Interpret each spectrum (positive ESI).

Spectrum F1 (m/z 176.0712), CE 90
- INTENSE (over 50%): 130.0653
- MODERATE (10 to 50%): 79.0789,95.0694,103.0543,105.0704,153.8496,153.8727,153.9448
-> C10H10NO2+; most likely C10H9NO2 as [M+H]+. No structure assigned. This scan alone may not settle the call. Estimated probability 0.83.
Ranked candidates for C10H9NO2 [M+H]+: Indole-3-acetic acid, O=C(O)Cc1c[nH]c2ccccc12 0.13; none of these 0.87
Peak assignments: 103.0543: C8H7+ (loss of C2H3NO2); 105.0704: C8H9+ (loss of C2HNO2); 130.0653: C9H8N+ (loss of CH2O2)

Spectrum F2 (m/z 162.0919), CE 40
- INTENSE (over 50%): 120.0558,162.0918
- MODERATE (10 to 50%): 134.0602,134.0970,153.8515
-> C10H12NO+; most likely C10H11NO as [M+H]+. No structure assigned.

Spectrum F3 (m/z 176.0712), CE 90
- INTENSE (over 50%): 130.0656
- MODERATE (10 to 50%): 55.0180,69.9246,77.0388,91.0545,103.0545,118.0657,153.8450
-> C10H10NO2+; most likely C10H9NO2 as [M+H]+. No structure assigned. Estimated probability 0.84.
Ranked candidates for C10H9NO2 [M+H]+: Indole-3-acetic acid, O=C(O)Cc1c[nH]c2ccccc12 0.16; none of these 0.84
Peak assignments: 55.0180: C3H3O+ (loss of C7H7NO); 77.0388: C6H5+ (loss of C4H5NO2); 91.0545: C7H7+ (loss of C3H3NO2); 103.0545: C8H7+ (loss of C2H3NO2); 118.0657: C8H8N+ (loss of C2H2O2); 130.0656: C9H8N+ (loss of CH2O2)

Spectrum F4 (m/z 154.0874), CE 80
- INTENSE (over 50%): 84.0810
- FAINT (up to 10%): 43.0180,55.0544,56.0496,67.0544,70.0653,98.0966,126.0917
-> Composition C8H12NO2+; not identified further. Estimated probability 0.92.
Ranked candidates for C8H13NO3 [M+H-H2O]+: 1-acetylpiperidine-2-carboxylic acid, CC(=O)N1CCCCC1C(=O)O 0.21; none of these 0.79
Peak assignments: 55.0544: C4H7+ (loss of C4H5NO2); 56.0496: C3H6N+ (loss of C5H6O2); 84.0810: C5H10N+ (loss of C3H2O2)

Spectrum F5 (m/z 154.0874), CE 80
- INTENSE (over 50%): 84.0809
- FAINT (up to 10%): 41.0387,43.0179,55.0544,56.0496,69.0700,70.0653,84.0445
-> Composition C8H12NO2+; not identified further. Estimated probability 0.92.
Ranked candidates for C8H13NO3 [M+H-H2O]+: 1-acetylpiperidine-2-carboxylic acid, CC(=O)N1CCCCC1C(=O)O 0.21; none of these 0.79
Peak assignments: 43.0179: C2H3O+ (loss of C6H9NO); 56.0496: C3H6N+ (loss of C5H6O2); 84.0809: C5H10N+ (loss of C3H2O2)

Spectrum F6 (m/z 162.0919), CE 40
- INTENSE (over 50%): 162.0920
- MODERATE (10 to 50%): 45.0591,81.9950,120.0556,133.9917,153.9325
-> Tentative composition C10H12NO+. This scan alone may not settle the call.

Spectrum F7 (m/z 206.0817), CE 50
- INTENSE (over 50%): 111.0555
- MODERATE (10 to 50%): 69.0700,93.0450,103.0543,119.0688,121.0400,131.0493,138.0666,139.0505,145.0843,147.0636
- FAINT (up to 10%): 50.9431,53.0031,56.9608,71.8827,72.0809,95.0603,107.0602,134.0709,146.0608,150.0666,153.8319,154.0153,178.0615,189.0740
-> Tentative composition C11H12NO3+. This scan alone may not settle the call. Much of the strong signal is not assigned to this ion.

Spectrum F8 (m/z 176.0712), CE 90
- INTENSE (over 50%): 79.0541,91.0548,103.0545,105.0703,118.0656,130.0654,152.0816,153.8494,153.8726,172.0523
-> C10H10NO2+; most likely C10H9NO2 as [M+H]+. No structure assigned. Estimated probability 0.86.
Ranked candidates for C10H9NO2 [M+H]+: Indole-3-acetic acid, O=C(O)Cc1c[nH]c2ccccc12 0.15; none of these 0.85
Peak assignments: 79.0541: C6H7+ (loss of C4H3NO2); 91.0548: C7H7+ (loss of C3H3NO2); 103.0545: C8H7+ (loss of C2H3NO2); 105.0703: C8H9+ (loss of C2HNO2); 118.0656: C8H8N+ (loss of C2H2O2); 130.0654: C9H8N+ (loss of CH2O2)

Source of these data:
Species: Bacteroides uniformis
Acquired on: Thermo Orbitrap Exploris 480
Study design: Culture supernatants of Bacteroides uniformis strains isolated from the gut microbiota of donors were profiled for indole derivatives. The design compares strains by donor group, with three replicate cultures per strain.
Preparation in this study: Cell-free culture supernatants cleaned by C18 96-well SPE, eluted with 80% acetonitrile, reconstituted in 2% acetonitrile. Reversed-phase UPLC (CORTECS T3), positive ESI, Exploris 480 PRM, quantified in Skyline.
This injection: material: culture supernatant; medium: tryptic soy broth; strain: strain H7; sample source: Human gut bacteria
Title: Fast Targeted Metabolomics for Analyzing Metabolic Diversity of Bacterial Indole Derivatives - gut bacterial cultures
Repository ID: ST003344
